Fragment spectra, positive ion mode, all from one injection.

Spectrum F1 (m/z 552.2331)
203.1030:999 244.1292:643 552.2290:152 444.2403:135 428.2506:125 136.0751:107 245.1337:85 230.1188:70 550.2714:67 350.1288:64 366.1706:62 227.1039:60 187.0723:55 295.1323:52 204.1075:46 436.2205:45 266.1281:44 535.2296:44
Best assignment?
Ion C24H34N5O10+, likely [M+H]+ of C24H33N5O10; structure open. A better scan would help confirm this. RT 1.4 min.
Candidates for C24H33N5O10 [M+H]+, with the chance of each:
- 0.39 CC(NC(=O)C(N)CC(=O)O)C(=O)NC(Cc1ccc(O)cc1)C(=O)N1CCCC1C(=O)NC(CO)C(=O)O
- 0.61 other
Assigned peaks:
- m/z 552.2290 C24H34N5O10+ (precursor)
- m/z 366.1706 C22H24NO4+
- m/z 350.1288 C11H20N5O8+
- m/z 295.1323 C19H19O3+
- m/z 266.1281 C16H16N3O+
- m/z 244.1292 C10H18N3O4+
- m/z 230.1188 C14H16NO2+
- m/z 203.1030 C8H15N2O4+
- m/z 187.0723 C7H11N2O4+
- m/z 136.0751 C8H10NO+

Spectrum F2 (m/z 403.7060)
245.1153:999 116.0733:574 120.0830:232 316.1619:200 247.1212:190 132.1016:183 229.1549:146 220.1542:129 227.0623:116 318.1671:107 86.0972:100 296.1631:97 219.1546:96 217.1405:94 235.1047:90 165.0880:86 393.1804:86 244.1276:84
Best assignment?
By mass alone: 86.0972 C5H12N+. RT 3.2 min.

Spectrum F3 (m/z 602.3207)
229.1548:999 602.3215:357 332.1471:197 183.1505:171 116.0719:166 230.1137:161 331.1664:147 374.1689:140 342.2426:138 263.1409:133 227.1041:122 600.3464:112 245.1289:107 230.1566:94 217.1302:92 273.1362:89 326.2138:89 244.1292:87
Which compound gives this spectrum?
By mass alone: 116.0719 C5H10NO2+. RT 3.3 min.

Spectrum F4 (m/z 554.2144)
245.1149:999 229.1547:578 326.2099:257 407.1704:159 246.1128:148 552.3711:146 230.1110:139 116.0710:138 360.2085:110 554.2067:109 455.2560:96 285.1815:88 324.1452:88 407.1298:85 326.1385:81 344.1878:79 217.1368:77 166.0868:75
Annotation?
Neutral losses: C12H20O10 to 230.1110. By mass alone: 116.0710 C5H10NO2+. RT 3.7 min.

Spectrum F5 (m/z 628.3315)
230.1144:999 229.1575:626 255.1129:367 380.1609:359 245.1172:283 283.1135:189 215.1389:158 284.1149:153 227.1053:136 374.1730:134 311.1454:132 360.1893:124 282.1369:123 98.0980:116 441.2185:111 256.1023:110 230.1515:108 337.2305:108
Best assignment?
By mass alone: 98.0980 C6H12N+. RT 4.1 min.

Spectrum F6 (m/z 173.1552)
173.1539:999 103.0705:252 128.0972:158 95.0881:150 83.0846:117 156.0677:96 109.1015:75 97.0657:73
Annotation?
Ion formula probably C10H21O2+. A better scan would help confirm this. RT 5.5 min.

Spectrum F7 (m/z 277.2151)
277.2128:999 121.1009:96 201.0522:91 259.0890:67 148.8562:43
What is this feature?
Ion formula probably C18H29O2+. RT 6.2 min.

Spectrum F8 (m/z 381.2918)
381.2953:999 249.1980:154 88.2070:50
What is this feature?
Ion formula probably C21H42NaO4+. This ion alone may not settle the call. RT 7.7 min.

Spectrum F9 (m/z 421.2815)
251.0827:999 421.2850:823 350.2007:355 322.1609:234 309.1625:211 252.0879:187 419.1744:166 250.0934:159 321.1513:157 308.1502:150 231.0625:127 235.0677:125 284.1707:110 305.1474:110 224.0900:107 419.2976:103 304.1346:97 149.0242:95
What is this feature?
Ion formula probably C27H37N2O2+. RT 8.8 min.
Candidates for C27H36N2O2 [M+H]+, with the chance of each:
- 0.17 1-(2-ethylhexylamino)-4-(pentylamino)anthracene-9,10-dione, CCCCCNc1ccc(NCC(CC)CCCC)c2c1C(=O)c1ccccc1C2=O
- 0.12 CCCCC(CC)CNc1ccc(NCCC(C)C)c2c1C(=O)c1ccccc1C2=O
- 0.71 other
Assigned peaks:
- m/z 421.2850 C27H37N2O2+ (precursor)
- m/z 309.1625 C19H21N2O2+
- m/z 251.0827 C15H11N2O2+

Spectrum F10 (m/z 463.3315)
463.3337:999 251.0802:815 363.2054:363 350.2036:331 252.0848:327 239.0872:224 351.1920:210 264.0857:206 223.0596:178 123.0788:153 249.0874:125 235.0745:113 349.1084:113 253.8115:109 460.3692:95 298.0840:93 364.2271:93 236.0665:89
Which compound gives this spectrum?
Ion formula probably C30H43N2O2+. RT 9.4 min.

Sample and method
Species: Staphylococcus capitis
Mass spectrometer: maXis
Preparation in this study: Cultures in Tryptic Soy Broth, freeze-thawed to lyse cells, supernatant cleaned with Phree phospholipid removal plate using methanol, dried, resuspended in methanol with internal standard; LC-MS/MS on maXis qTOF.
Sample: medium: Tryptic Soy Broth; setting: healthy human skin isolate; extract: methanol; material: bacterial culture supernatant extract
Project: Staphylococcus healthy skin isolates
